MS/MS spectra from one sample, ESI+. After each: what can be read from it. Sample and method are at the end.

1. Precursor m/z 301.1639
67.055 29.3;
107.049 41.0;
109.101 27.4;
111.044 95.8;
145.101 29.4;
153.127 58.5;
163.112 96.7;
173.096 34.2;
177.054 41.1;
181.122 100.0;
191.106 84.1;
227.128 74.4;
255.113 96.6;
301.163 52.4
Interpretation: Tentative composition C15H25O6+. (p = 0.88). Retention time: 3.4 min.
Assigned peaks: m/z 67.055 C5H7+; m/z 107.049 C7H7O+; m/z 109.101 C8H13+; m/z 111.044 C6H7O2+; m/z 145.101 C11H13+; m/z 153.127 C10H17O+; m/z 163.112 C11H15O+; m/z 173.096 C12H13O+; m/z 181.122 C11H17O2+; m/z 191.106 C12H15O2+; m/z 227.128 C12H19O4+ loss of C3H6O2; m/z 301.163 C15H25O6+ (precursor)

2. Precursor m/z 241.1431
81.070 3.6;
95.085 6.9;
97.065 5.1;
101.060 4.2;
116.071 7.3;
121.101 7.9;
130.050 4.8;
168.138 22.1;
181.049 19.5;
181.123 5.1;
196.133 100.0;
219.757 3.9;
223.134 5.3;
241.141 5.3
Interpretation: Composition C13H21O4+; not identified further. This scan alone may not settle the call. Much of the strong signal is not assigned to this ion. Retention time: 3.4 min.

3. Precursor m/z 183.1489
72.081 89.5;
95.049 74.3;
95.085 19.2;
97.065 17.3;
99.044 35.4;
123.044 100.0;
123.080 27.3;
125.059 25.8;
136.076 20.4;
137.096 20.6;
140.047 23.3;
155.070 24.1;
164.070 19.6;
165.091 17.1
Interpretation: C10H19N2O+; most likely C10H18N2O as [M+H]+. No structure assigned. (p = 0.94). Retention time: 3.4 min.
Assigned peaks: m/z 72.081 C4H10N+; m/z 95.049 C6H7O+ loss of C4H12N2; m/z 95.085 C7H11+ loss of C3H8N2O; m/z 97.065 C6H9O+ loss of C4H10N2; m/z 123.080 C8H11O+ loss of C2H8N2; m/z 137.096 C9H13O+ loss of CH6N2

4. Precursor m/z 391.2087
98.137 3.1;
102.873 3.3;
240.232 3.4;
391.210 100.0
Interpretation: Tentative composition C20H32NaO6+. Retention time: 3.4 min.

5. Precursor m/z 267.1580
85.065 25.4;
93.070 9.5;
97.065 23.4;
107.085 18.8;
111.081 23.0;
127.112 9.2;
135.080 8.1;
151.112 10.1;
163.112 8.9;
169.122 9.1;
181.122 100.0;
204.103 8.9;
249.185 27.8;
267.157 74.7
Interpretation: Candidate ion formulas, none certain: C15H23O4+ 0.87. Assuming C15H23O4+: main product ions: 181.122 C11H17O2+, 169.122 C10H17O2+, 163.112 C11H15O+, 151.112 C10H15O+, 135.080 C9H11O+, 127.112 C8H15O+, 111.081 C7H11O+, 107.085 C8H11+, 97.065 C6H9O+, 93.070 C7H9+, 85.065 C5H9O+. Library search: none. Retention time: 3.4 min.

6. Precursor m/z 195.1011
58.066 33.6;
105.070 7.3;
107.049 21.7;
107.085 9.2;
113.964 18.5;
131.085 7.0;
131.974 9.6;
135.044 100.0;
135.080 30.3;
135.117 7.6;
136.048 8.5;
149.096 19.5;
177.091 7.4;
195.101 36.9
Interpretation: C11H15O3+; most likely C11H14O3 as [M+H]+. No structure assigned. This scan alone may not settle the call. (p = 0.79). Retention time: 3.4 min.
Assigned peaks: m/z 105.070 C8H9+ loss of C3H6O3; m/z 107.049 C7H7O+ loss of C4H8O2; m/z 107.085 C8H11+ loss of C3H4O3; m/z 131.085 C10H11+ loss of CH2O2 + H2O; m/z 135.044 C8H7O2+ loss of C3H8O; m/z 135.080 C9H11O+ loss of C2H4O2; m/z 149.096 C10H13O+ loss of CH2O2; m/z 177.091 C11H13O2+ loss of H2O; m/z 195.101 C11H15O3+ (precursor)
Structure candidates for C11H14O3 [M+H]+, most likely first: 17% Methoxyeugenol, C=CCc1cc(OC)c(O)c(OC)c1; 4% 5-methoxy-5-prop-2-enyl-4H-1,3-benzodioxole, C=CCC1(OC)C=CC2=C(C1)OCO2; 4% C=CCC12CCCCC1C(=O)OC2=O; 75% other

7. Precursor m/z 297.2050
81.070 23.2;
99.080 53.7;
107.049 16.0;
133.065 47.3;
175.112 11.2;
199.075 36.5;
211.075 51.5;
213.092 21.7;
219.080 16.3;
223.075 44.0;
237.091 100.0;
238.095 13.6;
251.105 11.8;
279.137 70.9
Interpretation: Fragments with one fitting formula: 107.049 C7H7O+, 99.080 C6H11O+, 81.070 C6H9+. No confident formula. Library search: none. Retention time: 3.4 min.

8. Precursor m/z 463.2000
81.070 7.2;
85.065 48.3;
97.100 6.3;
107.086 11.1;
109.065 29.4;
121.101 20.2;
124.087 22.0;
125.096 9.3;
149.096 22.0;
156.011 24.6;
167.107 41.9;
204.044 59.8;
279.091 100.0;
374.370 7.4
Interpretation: C22H31N4O5S+; most likely C22H30N4O5S as [M+H]+. No structure assigned. Class: Benzene and substituted derivatives. (p = 0.71). Retention time: 3.5 min.
Assigned peaks: m/z 81.070 C6H9+; m/z 85.065 C5H9O+; m/z 97.100 C7H13+; m/z 107.086 C8H11+; m/z 109.065 C7H9O+; m/z 121.101 C9H13+; m/z 124.087 C6H10N3+; m/z 125.096 C8H13O+; m/z 149.096 C10H13O+; m/z 156.011 C6H6NO2S+; m/z 167.107 C10H15O2+; m/z 279.091 C12H15N4O2S+

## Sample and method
Organism or sample type: Homo sapiens
Instrument: Q Exactive
Extract: ethanol-water (9:1)
Time: visit 2
Treatment: baseline (normal sleep)
Method: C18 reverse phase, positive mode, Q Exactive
Material: stool
Data set: ONR Primary - Stool
